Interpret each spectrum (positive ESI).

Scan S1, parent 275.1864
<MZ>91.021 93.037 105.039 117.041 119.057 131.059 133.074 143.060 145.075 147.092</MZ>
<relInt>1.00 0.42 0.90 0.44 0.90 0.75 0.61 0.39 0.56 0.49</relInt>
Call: No confident formula. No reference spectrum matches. Elutes at 263 s.

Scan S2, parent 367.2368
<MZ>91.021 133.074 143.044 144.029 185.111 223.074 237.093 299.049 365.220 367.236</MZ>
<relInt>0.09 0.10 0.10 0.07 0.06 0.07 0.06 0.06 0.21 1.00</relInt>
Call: Small ions: 143.044 C5H7N2O3+. No confident formula. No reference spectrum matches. Elutes at 221 s.

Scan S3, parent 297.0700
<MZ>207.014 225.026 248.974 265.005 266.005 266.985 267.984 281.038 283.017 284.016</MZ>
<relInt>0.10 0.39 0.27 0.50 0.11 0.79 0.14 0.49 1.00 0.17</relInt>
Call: Likely metal adduct ion. Elutes at 277 s.

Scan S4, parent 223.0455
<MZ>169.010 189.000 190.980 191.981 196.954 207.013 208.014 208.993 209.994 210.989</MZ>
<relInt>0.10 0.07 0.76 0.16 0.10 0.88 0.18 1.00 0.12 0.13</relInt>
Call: Likely inorganic or metal-containing ion. This scan alone may not settle the call. Elutes at 278 s.

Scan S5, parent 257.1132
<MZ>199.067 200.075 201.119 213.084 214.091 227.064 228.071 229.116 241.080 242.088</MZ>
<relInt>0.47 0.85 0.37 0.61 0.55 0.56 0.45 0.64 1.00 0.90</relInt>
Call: Precursor loses CO to 229.116. No confident formula. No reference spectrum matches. Elutes at 143 s.

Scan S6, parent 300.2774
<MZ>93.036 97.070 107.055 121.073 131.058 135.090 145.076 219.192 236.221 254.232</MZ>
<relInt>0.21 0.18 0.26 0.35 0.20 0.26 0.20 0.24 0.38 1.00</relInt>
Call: Precursor loses C2H6O to 254.232. No confident formula. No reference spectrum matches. Elutes at 285 s.

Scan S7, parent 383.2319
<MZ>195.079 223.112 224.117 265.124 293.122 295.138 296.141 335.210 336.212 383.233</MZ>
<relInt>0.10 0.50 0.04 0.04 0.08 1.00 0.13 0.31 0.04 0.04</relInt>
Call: Ranked ion formulas (unconfirmed): C18H31N4O5+ (score 0.25, explains 69%). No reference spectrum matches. Elutes at 229 s.

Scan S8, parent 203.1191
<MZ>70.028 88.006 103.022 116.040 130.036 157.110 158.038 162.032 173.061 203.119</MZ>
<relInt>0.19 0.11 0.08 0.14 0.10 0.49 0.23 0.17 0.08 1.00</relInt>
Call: Small ions: 70.028 C3H4NO+. No confident formula. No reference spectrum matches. Elutes at 28 s.

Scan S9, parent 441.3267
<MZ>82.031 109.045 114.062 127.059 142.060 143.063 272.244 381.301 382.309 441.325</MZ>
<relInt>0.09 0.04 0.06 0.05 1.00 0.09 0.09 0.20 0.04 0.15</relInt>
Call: Precursor loses C2H4O2 to 381.301. Small ions: 142.060 C5H8N3O2+. No confident formula. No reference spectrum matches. Elutes at 236 s.

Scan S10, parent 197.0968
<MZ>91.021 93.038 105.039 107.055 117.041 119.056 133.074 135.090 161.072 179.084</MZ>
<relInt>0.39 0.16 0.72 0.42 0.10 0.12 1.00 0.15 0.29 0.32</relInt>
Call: Precursor loses H2O to 179.084. No confident formula. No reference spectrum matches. Elutes at 35 s.

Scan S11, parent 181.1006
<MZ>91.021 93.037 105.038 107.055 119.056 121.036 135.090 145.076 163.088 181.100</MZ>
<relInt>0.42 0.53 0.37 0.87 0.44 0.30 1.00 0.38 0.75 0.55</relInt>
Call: Precursor loses H2O to 163.088. No confident formula. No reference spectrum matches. Elutes at 146 s.

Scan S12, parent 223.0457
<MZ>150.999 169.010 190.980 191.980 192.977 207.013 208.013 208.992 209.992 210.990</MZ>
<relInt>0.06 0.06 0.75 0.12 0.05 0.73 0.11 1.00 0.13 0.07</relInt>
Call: Likely inorganic or metal-containing ion. This scan alone may not settle the call. Elutes at 276 s.

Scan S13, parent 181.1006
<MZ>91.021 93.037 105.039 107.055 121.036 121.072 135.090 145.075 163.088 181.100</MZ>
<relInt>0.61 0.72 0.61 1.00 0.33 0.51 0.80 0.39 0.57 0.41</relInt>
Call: Precursor loses H2O to 163.088. No confident formula. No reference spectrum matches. Elutes at 149 s.

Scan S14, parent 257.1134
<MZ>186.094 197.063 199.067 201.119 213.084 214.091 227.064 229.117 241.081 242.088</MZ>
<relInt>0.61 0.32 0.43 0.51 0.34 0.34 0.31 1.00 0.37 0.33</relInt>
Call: Precursor loses CO to 229.117. No confident formula. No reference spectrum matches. Elutes at 138 s.

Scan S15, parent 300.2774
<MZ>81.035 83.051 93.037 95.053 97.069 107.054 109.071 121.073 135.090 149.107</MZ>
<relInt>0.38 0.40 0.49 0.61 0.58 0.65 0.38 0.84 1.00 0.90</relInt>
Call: Small ions: 81.035 C5H5O+. No confident formula. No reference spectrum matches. Elutes at 233 s.

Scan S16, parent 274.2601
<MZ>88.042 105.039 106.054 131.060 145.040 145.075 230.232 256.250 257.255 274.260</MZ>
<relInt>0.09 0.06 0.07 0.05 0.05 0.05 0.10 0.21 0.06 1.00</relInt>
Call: No confident formula. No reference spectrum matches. Elutes at 215 s.

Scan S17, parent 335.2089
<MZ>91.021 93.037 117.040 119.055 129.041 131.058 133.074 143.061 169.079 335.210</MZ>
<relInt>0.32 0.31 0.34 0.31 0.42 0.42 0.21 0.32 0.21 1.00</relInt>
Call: No confident formula. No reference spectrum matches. Elutes at 262 s.

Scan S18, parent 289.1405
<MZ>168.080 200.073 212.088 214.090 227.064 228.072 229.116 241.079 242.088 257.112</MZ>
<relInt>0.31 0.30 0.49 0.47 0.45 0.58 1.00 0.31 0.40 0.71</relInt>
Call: Precursor loses CH4O to 257.112, C2H4O2 to 229.116. No confident formula. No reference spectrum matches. Elutes at 91 s.

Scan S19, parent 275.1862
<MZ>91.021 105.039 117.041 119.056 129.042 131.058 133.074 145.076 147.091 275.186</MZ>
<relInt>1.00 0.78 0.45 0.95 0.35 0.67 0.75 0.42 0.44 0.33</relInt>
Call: No confident formula. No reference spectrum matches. Elutes at 273 s.

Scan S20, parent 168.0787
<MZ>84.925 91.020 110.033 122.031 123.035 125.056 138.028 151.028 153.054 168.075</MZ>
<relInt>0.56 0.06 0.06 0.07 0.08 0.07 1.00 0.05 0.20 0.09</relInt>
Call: No confident formula. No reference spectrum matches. Elutes at 134 s.

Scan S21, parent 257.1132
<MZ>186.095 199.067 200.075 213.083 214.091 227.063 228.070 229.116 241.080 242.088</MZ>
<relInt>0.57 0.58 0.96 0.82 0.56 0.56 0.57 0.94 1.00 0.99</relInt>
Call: Precursor loses CO to 229.116. No confident formula. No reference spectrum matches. Elutes at 141 s.

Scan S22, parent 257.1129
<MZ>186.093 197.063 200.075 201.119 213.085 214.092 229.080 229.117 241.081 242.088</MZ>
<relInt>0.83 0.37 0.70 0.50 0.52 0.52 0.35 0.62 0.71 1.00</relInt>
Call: Precursor loses CO to 229.117, C2H4 to 229.080. No confident formula. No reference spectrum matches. Elutes at 140 s.

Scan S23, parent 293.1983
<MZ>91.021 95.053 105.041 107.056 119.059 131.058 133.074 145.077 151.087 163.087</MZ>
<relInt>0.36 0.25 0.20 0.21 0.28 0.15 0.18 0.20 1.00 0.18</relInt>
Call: No confident formula. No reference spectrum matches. Elutes at 250 s.

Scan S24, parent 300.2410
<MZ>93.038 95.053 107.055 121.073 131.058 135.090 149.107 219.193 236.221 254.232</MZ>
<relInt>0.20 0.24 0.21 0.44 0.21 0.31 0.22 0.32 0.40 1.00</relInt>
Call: Precursor loses CH2O2 to 254.232, CH2O2 + H2O to 236.221. No confident formula. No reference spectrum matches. Elutes at 287 s.

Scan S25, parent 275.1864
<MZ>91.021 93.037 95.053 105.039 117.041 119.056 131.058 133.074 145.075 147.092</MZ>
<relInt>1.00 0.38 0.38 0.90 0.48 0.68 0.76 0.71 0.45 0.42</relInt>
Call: No confident formula. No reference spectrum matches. Elutes at 271 s.

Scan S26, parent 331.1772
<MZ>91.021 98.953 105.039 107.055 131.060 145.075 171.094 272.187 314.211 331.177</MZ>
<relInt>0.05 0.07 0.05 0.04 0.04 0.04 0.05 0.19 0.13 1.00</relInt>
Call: No confident formula. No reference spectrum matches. Elutes at 231 s.

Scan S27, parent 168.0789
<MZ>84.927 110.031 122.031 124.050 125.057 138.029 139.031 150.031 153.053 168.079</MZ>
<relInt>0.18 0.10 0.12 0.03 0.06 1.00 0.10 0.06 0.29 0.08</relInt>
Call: Ranked ion formulas (unconfirmed): C7H10N3O2+ (score 0.15, explains 35%). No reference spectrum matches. Elutes at 130 s.

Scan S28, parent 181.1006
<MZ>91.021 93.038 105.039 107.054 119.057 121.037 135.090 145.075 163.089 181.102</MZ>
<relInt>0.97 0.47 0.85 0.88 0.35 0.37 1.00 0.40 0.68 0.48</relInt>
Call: Precursor loses H2O to 163.089. No confident formula. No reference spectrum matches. Elutes at 153 s.

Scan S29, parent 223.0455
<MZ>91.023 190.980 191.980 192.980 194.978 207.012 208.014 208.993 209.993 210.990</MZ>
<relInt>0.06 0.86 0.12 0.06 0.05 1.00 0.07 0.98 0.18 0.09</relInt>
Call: Likely inorganic or metal-containing ion. This scan alone may not settle the call. Elutes at 185 s.

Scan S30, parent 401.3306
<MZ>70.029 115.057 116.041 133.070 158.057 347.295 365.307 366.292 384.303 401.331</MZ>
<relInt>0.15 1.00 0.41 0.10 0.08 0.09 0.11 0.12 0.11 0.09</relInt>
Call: Precursor loses NH3 to 384.303, 2 H2O to 365.307. Small ions: 70.029 C3H4NO+. No confident formula. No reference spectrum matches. Elutes at 268 s.

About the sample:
Source: Rivulariaceae (cyanobacteria)
Acquired on: maXis
Sample: extract: crude extract; method: C18 reversed phase LC-MS/MS, maXis Q-TOF, ESI
Study: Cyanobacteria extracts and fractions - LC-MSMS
